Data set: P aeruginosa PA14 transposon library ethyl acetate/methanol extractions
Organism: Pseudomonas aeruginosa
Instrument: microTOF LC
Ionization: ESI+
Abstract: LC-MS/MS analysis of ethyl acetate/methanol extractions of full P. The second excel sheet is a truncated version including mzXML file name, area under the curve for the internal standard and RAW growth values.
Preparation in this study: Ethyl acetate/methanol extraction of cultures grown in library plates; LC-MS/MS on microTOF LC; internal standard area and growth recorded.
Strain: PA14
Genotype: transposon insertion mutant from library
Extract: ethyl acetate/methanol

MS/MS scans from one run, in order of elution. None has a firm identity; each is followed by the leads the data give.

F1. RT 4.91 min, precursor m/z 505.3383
84.0959	7
93.0671	11
95.0864	13	C7H11+
97.0691	18
111.1204	13
135.1217	14
153.1280	100	C10H17O+
154.1266	8
171.1376	66	C10H19O2+
172.1411	21
-> Tentatively Rha-C10-C10, CCCCCCCC(CC(=O)O)OC(=O)CC(CCCCCCC)OC1OC(C)C(O)C(O)C1O or a related isomer (C26H48O9, [M+H]+). This scan alone may not settle the call. Estimated probability 0.66.
Ranked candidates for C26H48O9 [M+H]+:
42% Rha-C10-C10, CCCCCCCC(CC(=O)O)OC(=O)CC(CCCCCCC)OC1OC(C)C(O)C(O)C1O
58% none of these

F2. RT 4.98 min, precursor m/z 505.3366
85.0336	7
93.0793	7
107.0860	9	C8H11+
111.1205	7
135.1179	29	C10H15+
153.1247	100
171.1371	79	C10H19O2+
199.1858	7
245.1055	6
386.9822	7
-> Composition C26H49O9+; not identified further. Estimated probability 0.95.

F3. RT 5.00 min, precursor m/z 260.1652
146.0590	14	C9H8NO+ (C7H14O lost)
147.0633	17
174.0529	7	C10H8NO2+ (C6H14 lost)
175.0629	53
176.0705	9	C10H10NO2+ (C6H12 lost)
186.0551	12
188.0687	9	C11H10NO2+ (C5H12 lost)
200.0809	8
258.1595	9
260.1643	100
-> Ion C16H22NO2+, likely [M+H]+ of C16H21NO2; structure open. Estimated probability 0.74.
Ranked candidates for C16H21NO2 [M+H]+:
37% 2-heptyl-3-hydroxy-4(1H)-Quinolone, CCCCCCCc1nc2ccccc2c(O)c1O
63% none of these

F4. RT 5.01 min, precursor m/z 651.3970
129.0578	7
135.1166	20	C10H15+
136.1185	8
153.1273	76	C10H17O+
154.1369	15
171.1376	100	C10H19O2+
172.1325	9
181.1540	8
193.0890	9
239.0849	16	C19H11+
-> Ion C32H59O13+, likely [M+H]+ of C32H58O13; structure open. Estimated probability 0.82.
Ranked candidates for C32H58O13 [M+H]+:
33% CCCCCCCC(CC(=O)O)OC(=O)CC(CCCCCCC)OC1OC(C)C(O)C(OC2OC(C)C(O)C(O)C2O)C1O
27% Rha-Rha-C10-C10, CCCCCCCC(CC(=O)O)OC(=O)CC(CCCCCCC)OC1OC(C)C(O)C(O)C1OC1OC(C)C(O)C(O)C1O
3% CCCCCCCC(CC(=O)O)OC(=O)CC(CCCCCCC)OC1(OC2OC(C)C(O)C(O)C2O)COC(C)C(O)C1O
37% none of these

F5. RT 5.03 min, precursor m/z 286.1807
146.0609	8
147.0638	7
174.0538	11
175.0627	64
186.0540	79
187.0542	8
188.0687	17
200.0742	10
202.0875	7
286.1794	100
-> Likely calcium adduct ion: CaC15H29NNa+. Estimated probability 0.79.

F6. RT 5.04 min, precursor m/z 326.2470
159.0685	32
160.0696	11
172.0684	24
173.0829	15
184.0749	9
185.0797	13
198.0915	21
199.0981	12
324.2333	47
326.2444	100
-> Composition C22H32NO+; not identified further.

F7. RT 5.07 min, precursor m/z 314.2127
146.0598	24	C9H8NO+ (C11H20O lost)
159.0672	23
172.0730	12
174.0558	15	C10H8NO2+ (C10H20 lost)
175.0655	51
188.0698	27	C11H10NO2+ (C9H18 lost)
189.0742	10
202.0845	10	C12H12NO2+ (C8H16 lost)
312.2074	9
314.2111	100
-> Ion C20H28NO2+, likely [M+H]+ of C20H27NO2; structure open. Likely class: Quinolines and derivatives. Estimated probability 0.93.
Ranked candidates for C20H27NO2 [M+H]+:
22% 1-hydroxy-2-[(Z)-undec-4-enyl]quinolin-4-one, CCCCCCC=CCCCc1cc(=O)c2ccccc2n1O
3% CCCCCCC=CCCCc1[nH]c2ccccc2c(=O)c1O (in silico)
75% none of these

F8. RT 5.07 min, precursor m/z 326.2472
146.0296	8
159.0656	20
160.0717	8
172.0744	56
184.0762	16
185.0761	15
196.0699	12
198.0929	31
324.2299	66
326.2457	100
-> Ion C22H32NO+, likely [M+H]+ of C22H31NO; structure open.
